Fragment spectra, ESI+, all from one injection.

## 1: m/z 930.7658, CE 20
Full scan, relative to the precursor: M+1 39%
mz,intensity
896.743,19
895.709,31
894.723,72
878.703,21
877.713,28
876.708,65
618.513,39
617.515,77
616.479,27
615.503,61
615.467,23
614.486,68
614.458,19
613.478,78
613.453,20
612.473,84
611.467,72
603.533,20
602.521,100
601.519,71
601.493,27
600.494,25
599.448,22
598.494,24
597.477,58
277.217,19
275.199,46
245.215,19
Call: Ion formula probably C57H104NO8+. This scan alone may not settle the call. Confidence 0.78. Eluted at 362 s.
Peak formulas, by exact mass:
  245.215 C17H27N+•
  275.199 C18H27O2+
  277.217 C18H29O2+
  597.477 C38H63NO4+•
  598.494 C39H66O4+•
  599.448 C34H63O8+
  601.519 C39H69O4+
  603.533 C39H71O4+
  612.473 C39H64O5+•
  613.453 C34H63NO8+•
  616.479 C34H66NO8+
  617.515 C39H69O5+
  618.513 C38H68NO5+
  896.743 C57H100O7+•

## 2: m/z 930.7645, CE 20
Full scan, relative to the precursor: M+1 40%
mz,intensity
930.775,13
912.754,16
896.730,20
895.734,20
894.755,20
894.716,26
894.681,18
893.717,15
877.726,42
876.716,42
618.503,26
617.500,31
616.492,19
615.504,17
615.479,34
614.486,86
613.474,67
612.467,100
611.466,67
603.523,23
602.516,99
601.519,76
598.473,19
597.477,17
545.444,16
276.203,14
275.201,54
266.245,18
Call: The ion is C57H102NO8+. Likely class: Glycerolipids. The selected precursor is its M+2 isotope peak. Confidence 0.94. Eluted at 363 s.

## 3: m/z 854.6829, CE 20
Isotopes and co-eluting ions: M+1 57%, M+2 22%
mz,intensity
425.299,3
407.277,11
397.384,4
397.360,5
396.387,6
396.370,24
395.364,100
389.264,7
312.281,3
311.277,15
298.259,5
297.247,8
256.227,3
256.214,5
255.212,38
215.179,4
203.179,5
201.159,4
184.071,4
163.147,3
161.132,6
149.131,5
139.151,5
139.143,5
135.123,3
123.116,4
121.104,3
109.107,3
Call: Ion formula probably C53H92NO7+. This scan alone may not settle the call. Eluted at 363 s.

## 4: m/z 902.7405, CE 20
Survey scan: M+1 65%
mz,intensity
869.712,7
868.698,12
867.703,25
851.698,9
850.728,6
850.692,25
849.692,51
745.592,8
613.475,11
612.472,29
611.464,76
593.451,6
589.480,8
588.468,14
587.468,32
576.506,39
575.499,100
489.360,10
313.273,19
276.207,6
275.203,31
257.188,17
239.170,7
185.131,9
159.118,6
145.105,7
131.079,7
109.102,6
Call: The ion is C55H100NO8+. Eluted at 364 s.

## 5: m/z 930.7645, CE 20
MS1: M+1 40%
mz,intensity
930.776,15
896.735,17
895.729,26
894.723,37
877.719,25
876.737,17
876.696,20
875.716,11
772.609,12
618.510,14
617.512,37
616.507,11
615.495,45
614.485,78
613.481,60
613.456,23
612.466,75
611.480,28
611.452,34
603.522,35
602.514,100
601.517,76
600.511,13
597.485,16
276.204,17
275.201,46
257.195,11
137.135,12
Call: The ion is C57H102NO8+. The selected precursor is its M+2 isotope peak. Confidence 0.95. Eluted at 364 s.

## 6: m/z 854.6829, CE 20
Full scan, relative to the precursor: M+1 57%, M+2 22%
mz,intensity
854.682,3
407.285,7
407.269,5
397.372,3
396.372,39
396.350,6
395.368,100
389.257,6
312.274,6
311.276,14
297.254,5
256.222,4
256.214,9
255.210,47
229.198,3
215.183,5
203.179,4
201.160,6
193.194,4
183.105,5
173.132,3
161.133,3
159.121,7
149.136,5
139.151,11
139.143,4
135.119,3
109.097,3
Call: Tentatively CCCCCCC=CCC=CCCCCCCCC(=O)OCC1OC(OC2CCC3(C)C(=CCC4C3CCC3(C)C(C(C)C=CC(C)C(C)C)CCC43)C2)C(O)C(O)C1O or a related isomer (C53H88O7, [M+NH4]+). This scan alone may not settle the call. Confidence 0.51. Eluted at 364 s.
Peak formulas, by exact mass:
  203.179 C15H23+
  255.210 C19H27+
  395.368 C29H47+
  396.350 C24H46NO3+
  854.682 C53H92NO7+ precursor

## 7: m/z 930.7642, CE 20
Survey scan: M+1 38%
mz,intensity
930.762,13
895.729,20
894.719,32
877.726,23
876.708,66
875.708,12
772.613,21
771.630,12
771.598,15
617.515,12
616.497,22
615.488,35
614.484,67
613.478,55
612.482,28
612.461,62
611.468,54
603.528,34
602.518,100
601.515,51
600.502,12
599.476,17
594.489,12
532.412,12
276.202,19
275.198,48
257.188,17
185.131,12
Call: The ion is C57H102NO8+. The selected precursor is its M+2 isotope peak. Confidence 0.95. Eluted at 366 s.

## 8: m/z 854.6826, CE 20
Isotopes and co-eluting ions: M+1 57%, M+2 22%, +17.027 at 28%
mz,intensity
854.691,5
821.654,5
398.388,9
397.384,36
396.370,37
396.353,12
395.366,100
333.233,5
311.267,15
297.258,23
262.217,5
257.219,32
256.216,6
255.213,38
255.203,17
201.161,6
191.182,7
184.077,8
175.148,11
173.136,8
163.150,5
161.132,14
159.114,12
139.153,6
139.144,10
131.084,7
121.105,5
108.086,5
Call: Tentatively CCCCCCC=CCC=CCCCCCCCC(=O)OCC1OC(OC2CCC3(C)C(=CCC4C3CCC3(C)C(C(C)C=CC(C)C(C)C)CCC43)C2)C(O)C(O)C1O or a related isomer (C53H88O7, [M+NH4]+). Confidence 0.52. Eluted at 366 s.
Peak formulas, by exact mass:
  161.132 C12H17+
  175.148 C13H19+
  184.077 C12H10NO+
  262.217 C17H28NO+
  297.258 C22H33+
  395.366 C29H47+
  397.384 C29H49+
  854.691 C53H92NO7+ precursor

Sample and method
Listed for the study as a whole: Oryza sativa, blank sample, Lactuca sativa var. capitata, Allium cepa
Instrument: Waters Xevo G2 Q-Tof
This injection: tissue: seed; biomaterial provider: National BioResource Project; organism: Glycine max
Data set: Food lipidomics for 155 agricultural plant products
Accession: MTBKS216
